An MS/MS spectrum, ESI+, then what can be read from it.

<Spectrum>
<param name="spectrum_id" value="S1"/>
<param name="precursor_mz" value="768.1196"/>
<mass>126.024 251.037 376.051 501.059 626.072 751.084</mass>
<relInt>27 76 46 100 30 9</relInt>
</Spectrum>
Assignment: Reads as multiply charged ion. Another ion of the same compound would help confirm this. (p = 0.90). Eluted at 279 s.

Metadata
Organism or sample type: Haliotis discus hannai
Mass spectrometer: ABI Sciex 5600 TripleTOF
Treatment: 31 °C acute heat for 3 hours
Acclimation: 30 °C for 62 days
Method: positive ion mode, HILIC
Material: hepatopancreas
Run details: heat exposure: group H exposure to 31°C for 3hours; chromatography: HILIC; Acquity UPLC BEH Amide (100 x 2.1mm, 1.7µm)
Project: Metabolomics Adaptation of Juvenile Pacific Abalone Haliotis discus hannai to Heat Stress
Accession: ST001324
